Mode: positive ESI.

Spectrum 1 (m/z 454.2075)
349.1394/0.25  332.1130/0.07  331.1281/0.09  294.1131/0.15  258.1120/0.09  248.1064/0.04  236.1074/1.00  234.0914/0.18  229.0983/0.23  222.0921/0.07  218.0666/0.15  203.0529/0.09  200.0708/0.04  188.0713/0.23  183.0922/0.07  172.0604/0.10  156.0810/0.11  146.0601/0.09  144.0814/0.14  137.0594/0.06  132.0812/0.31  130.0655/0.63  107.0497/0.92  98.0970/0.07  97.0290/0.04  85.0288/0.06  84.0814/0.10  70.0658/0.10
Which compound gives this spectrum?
Small ions: 156.0810 C11H10N+, 144.0814 C10H10N+, 132.0812 C9H10N+, 130.0655 C9H8N+, 107.0497 C7H7O+, 98.0970 C6H12N+, 85.0288 C4H5O2+, 84.0814 C5H10N+, 70.0658 C4H8N+. tR 8.3 min.

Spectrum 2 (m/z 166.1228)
166.1229/1.00(C10H16NO+ (precursor))  149.0972/0.21(C10H13O+)  149.0712/0.16  149.0240/0.11  148.1124/0.54(C10H14N+)  148.0856/0.21  148.0753/0.09  131.0861/0.12(C10H11+)  123.0446/0.13  121.1016/0.27(C9H13+)  121.0769/0.12  121.0654/0.12(C8H9O+)  120.9812/0.26  120.0894/0.11  120.0811/0.39(C8H10N+)  109.0653/0.19(C7H9O+)  107.0860/0.39(C8H11+)  107.0497/0.24(C7H7O+)  102.9708/0.30  97.0654/0.15(C6H9O+)  93.0705/0.37(C7H9+)  91.0549/0.15(C7H7+)  85.0655/0.32(C5H9O+)  84.9604/0.86  82.0658/0.36(C5H8N+)  81.0706/0.11(C6H9+)  79.0550/0.23(C6H7+)  67.0550/0.24(C5H7+)
What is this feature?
Composition C10H16NO+; not identified further. tR 8.3 min.

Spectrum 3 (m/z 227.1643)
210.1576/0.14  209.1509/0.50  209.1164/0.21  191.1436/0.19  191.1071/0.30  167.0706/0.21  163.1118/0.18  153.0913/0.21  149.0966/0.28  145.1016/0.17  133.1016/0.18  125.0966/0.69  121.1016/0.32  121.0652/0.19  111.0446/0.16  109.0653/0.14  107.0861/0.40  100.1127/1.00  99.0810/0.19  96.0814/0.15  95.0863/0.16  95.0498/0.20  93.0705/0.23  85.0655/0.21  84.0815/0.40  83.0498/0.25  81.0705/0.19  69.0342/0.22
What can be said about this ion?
Neutral losses: 2 H2O to 191.1436. Small ions: 125.0966 C8H13O+, 121.1016 C9H13+, 111.0446 C6H7O2+, 109.0653 C7H9O+, 107.0861 C8H11+, 99.0810 C6H11O+, 95.0863 C7H11+, 95.0498 C6H7O+, 93.0705 C7H9+, 85.0655 C5H9O+, 83.0498 C5H7O+, 81.0705 C6H9+, 69.0342 C4H5O+. tR 8.3 min.

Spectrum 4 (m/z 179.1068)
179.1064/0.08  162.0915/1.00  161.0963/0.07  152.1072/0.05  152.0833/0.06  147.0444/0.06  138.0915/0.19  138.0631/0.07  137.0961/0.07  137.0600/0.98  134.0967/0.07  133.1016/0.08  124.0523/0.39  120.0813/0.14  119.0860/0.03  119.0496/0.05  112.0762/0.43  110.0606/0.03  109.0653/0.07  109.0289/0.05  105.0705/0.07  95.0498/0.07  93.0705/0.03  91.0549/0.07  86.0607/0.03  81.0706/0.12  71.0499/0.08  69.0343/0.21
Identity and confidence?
Neutral losses: C3H6 to 137.0600. Small ions: 161.0963 C11H13O+, 138.0915 C8H12NO+, 134.0967 C9H12N+, 133.1016 C10H13+, 120.0813 C8H10N+, 112.0762 C6H10NO+, 109.0653 C7H9O+, 105.0705 C8H9+, 95.0498 C6H7O+, 91.0549 C7H7+, 81.0706 C6H9+, 71.0499 C4H7O+, 69.0343 C4H5O+. tR 8.3 min.

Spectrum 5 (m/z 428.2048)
428.2064/0.69(C17H35NO9P+ (precursor))  410.1959/0.06(C17H33NO8P+)  337.1082/0.04  305.0815/0.04  231.0659/0.08(C13H11O4+)  201.0550/0.67(C12H9O3+)  185.0775/0.06  184.0738/1.00(C5H15NO4P+)  173.0601/0.05(C11H9O2+)  137.0600/0.09(C8H9O2+)  125.0966/0.03  125.0002/0.16(C2H6O4P+)  105.1105/0.04  104.1076/0.87(C5H14NO+)  97.1019/0.04(C7H13+)  86.0971/0.35(C5H12N+)  70.0659/0.03  60.0817/0.11(C3H10N+)
Which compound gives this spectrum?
Likely the lipid LPC 9:1;O2 (C17H34NO9P, [M+H]+). tR 8.3 min.

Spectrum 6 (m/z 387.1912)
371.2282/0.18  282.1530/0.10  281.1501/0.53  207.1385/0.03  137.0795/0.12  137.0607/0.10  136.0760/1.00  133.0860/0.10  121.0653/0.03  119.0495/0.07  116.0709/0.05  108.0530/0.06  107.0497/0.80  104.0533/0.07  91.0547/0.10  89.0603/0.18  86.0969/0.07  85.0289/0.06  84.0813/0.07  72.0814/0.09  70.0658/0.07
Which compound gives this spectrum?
Ranked ion formulas (unconfirmed): C21H27N2O5+, score 0.28. Small ions: 137.0607 C8H9O2+, 136.0760 C8H10NO+, 133.0860 C6H13O3+, 116.0709 C5H10NO2+, 107.0497 C7H7O+, 91.0547 C7H7+, 89.0603 C4H9O2+, 86.0969 C5H12N+, 85.0289 C4H5O2+, 84.0813 C5H10N+, 72.0814 C4H10N+, 70.0658 C4H8N+. tR 8.3 min.

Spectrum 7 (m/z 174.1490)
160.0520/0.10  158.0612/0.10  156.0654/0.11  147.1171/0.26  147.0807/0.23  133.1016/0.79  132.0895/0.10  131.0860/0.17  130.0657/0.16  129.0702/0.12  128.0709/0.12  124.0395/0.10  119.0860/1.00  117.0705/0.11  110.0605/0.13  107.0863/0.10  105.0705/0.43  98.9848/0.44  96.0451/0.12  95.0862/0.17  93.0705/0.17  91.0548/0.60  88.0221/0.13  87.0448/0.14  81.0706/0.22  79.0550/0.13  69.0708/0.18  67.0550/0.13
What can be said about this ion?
Composition C9H20NO2+; not identified further. Some main peaks are unassigned, so the spectrum may be mixed. tR 8.3 min.

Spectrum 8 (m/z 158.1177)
158.1173/0.37(C8H16NO2+ (precursor))  144.0933/0.12  140.0706/0.15  132.0810/0.13  131.0860/0.60  131.0492/0.09  130.0657/0.21  129.0702/0.11  117.0703/0.35  114.0553/0.12(C5H8NO2+)  112.0763/0.31(C6H10NO+)  105.0702/0.11(C8H9+)  102.0917/0.09(C5H12NO+)  98.0606/0.16(C5H8NO+)  95.0860/0.16(C7H11+)  95.0495/0.10(C6H7O+)  91.0548/0.13(C7H7+)  87.1003/0.09  86.0971/1.00(C5H12N+)  84.0814/0.09(C5H10N+)  81.0705/0.12(C6H9+)  72.0451/0.27(C3H6NO+)  71.0498/0.09(C4H7O+)  70.0659/0.17(C4H8N+)  69.0707/0.15(C5H9+)  67.0549/0.09(C5H7+)  57.0342/0.11(C3H5O+)  55.9352/0.11
Identity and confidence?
Likely formula C8H15NO2 ([M+H]+, ion C8H16NO2+). tR 8.3 min.

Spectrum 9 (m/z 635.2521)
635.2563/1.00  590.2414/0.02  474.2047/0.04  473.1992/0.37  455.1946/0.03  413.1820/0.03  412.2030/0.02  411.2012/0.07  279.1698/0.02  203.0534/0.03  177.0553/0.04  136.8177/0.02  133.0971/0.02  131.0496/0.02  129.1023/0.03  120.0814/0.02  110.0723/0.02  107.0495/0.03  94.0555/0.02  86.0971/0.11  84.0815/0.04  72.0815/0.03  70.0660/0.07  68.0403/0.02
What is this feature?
Small ions: 129.1023 C6H13N2O+, 120.0814 C8H10N+, 107.0495 C7H7O+, 86.0971 C5H12N+, 84.0815 C5H10N+, 72.0815 C4H10N+. tR 8.3 min.

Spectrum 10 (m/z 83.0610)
83.0611/1.00(C4H7N2+ (precursor))  67.0550/0.02  56.0504/0.16(C3H6N+)  55.0551/0.12  53.0394/0.01  53.0030/0.02
What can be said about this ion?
Ion formula probably C4H7N2+. tR 8.4 min.
Chance of each structure for C4H6N2 [M+H]+: Fomepizole, Cc1cn[nH]c1, p=0.09; 4-methylimidazole, Cc1cnc[nH]1, p=0.07; 1-Methylimidazole, Cn1ccnc1, p=0.05; 2-Methylimidazole, Cc1ncc[nH]1, p=0.04; none of these, p=0.75

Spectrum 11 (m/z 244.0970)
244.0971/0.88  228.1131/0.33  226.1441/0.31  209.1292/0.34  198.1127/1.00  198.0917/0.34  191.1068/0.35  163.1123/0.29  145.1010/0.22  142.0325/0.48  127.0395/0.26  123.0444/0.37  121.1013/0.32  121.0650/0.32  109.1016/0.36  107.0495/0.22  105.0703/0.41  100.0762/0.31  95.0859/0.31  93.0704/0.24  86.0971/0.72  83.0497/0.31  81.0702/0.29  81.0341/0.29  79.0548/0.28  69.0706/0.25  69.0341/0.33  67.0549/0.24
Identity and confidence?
Ion formula probably C14H14NO3+. A better scan would help confirm this. tR 8.4 min.

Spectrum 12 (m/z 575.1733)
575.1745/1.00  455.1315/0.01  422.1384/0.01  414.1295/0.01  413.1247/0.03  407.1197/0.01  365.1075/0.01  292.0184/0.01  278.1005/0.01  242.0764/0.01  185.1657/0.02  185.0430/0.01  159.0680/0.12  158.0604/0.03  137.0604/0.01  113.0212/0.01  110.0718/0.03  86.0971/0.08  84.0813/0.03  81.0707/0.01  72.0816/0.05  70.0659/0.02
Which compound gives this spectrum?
Small ions: 158.0604 C10H8NO+, 110.0718 C5H8N3+, 86.0971 C5H12N+, 84.0813 C5H10N+, 70.0659 C4H8N+. tR 8.4 min.

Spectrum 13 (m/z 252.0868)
207.0850/0.13  206.0815/0.70(C11H12NO3+)  188.0710/0.20(C11H10NO2+)  146.0604/0.17(C9H8NO+)  121.0846/0.10  120.0812/1.00(C8H10N+ phenylalanine immonium)  118.0656/0.08(C8H8N+)  103.0546/0.03
What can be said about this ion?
Likely n-carboxyacetyl-d-phenylalanine, O=C(O)CC(=O)NC(Cc1ccccc1)C(=O)O (C12H13NO5, [M+H]+). Class: Carboxylic acids and derivatives. tR 8.4 min.
Chance of each structure for C12H13NO5 [M+H]+: n-carboxyacetyl-d-phenylalanine, O=C(O)CC(=O)NC(Cc1ccccc1)C(=O)O, p=0.74; none of these, p=0.26

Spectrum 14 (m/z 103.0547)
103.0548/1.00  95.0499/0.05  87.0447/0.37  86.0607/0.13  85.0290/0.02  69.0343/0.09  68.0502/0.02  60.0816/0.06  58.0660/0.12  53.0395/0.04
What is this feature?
Composition C8H7+; not identified further. May be an in-source fragment. tR 8.4 min.

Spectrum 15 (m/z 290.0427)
290.0431/0.46(C12H13KNO5+ (precursor))  255.1228/0.16  254.1489/0.15  247.1155/0.07  237.1484/0.21  218.0820/0.09  200.0714/0.09(C12H10NO2+)  189.0909/0.09  188.0710/0.08(C11H10NO2+)  172.0761/0.16(C11H10NO+)  169.0863/0.29(C9H13O3+)  166.0865/1.00(C9H12NO2+)  137.0599/0.20(C8H9O2+)  127.0754/0.07(C7H11O2+)  121.1018/0.08(C9H13+)  121.0759/0.09  121.0656/0.12(C8H9O+)  120.0810/0.07(C8H10N+)  120.0659/0.10(C4H10NO3+)  119.0863/0.07(C9H11+)  109.0653/0.17(C7H9O+)  107.0496/0.24(C7H7O+)  105.0707/0.07(C8H9+)  102.0551/0.08(C4H8NO2+)  101.0603/0.10(C5H9O2+)  95.0863/0.09(C7H11+)  93.0704/0.09(C7H9+)  81.0705/0.15(C6H9+)
What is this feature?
Tentatively n-carboxyacetyl-d-phenylalanine, O=C(O)CC(=O)NC(Cc1ccccc1)C(=O)O (C12H13NO5, [M+K]+). Class: Carboxylic acids and derivatives. This ion alone may not settle the call. tR 8.4 min.

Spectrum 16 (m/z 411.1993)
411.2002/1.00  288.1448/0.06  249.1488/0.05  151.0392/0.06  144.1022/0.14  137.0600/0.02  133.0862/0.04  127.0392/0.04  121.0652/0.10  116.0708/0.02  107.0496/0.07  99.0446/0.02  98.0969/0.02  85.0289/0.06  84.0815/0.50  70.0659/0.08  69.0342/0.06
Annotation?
Small ions: 151.0392 C8H7O3+, 144.1022 C7H14NO2+, 133.0862 C6H13O3+, 127.0392 C6H7O3+, 121.0652 C8H9O+, 107.0496 C7H7O+, 85.0289 C4H5O2+, 84.0815 C5H10N+, 70.0659 C4H8N+, 69.0342 C4H5O+. tR 8.4 min.

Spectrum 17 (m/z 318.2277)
318.2255/0.30(C16H32NO5+ (precursor))  302.1021/0.19  301.1500/0.17  301.1218/0.77  273.1713/0.41(C14H25O5+)  273.1226/0.12  237.1481/0.47  219.1392/0.13(C14H19O2+)  174.0912/0.20(C11H12NO+)  166.0862/0.59(C9H12NO2+)  154.0967/0.13  154.0861/1.00(C8H12NO2+)  147.0803/0.12(C10H11O+)  138.0549/0.19  137.0600/0.73(C8H9O2+)  136.0756/0.16  121.0652/0.15(C8H9O+)  120.0811/0.41  119.0862/0.17(C9H11+)  109.1018/0.15(C8H13+)  107.0859/0.14(C8H11+)  107.0494/0.56(C7H7O+)  101.0604/0.12(C5H9O2+)  99.0449/0.17(C5H7O2+)  93.0706/0.18(C7H9+)  81.0704/0.17(C6H9+)  79.0548/0.14(C6H7+)  71.0497/0.17(C4H7O+)
Annotation?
Ion formula probably C16H32NO5+. This spectrum alone may not be enough to confirm it. tR 8.4 min.

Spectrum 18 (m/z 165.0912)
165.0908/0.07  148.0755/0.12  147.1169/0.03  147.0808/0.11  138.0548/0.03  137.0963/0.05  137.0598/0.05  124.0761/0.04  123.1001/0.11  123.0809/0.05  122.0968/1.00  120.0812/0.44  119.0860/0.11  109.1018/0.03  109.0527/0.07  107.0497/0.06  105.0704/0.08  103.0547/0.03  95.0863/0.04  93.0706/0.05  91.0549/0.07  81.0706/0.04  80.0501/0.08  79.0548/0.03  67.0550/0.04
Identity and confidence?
Neutral losses: H2O to 147.0808, CH2O2 to 119.0860. Small ions: 137.0963 C9H13O+, 123.0809 C8H11O+, 120.0812 C8H10N+, 119.0860 C9H11+, 107.0497 C7H7O+, 105.0704 C8H9+, 91.0549 C7H7+. tR 8.4 min.

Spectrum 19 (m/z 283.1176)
283.1178/0.93(C14H19O6+ (precursor))  266.1362/0.07  266.1083/0.05  265.1064/0.33  254.1107/0.17  253.1076/0.92(C13H17O5+)  251.0702/0.05  248.1285/0.24  239.0821/0.06  223.1441/0.12  220.1351/0.07  210.0914/0.03  206.1178/0.27  182.0536/0.14  181.0499/1.00(C9H9O4+)  180.1391/0.08  178.1230/0.12  175.0759/0.06(C11H11O2+)  171.0242/0.12  167.0712/0.10(C9H11O3+)  133.0862/0.17(C6H13O3+)  123.0447/0.06(C7H7O2+)  114.9618/0.44  107.0494/0.11(C7H7O+)  99.0448/0.05(C5H7O2+)  95.0864/0.05(C7H11+)  89.0604/0.40(C4H9O2+)  85.0292/0.07(C4H5O2+)
Identity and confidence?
Ion formula probably C14H19O6+. This spectrum alone may not be enough to confirm it. tR 8.4 min.

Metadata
Organism: Cyrtopodium glutiniferum
Instrument: Q Exactive Plus
Preparation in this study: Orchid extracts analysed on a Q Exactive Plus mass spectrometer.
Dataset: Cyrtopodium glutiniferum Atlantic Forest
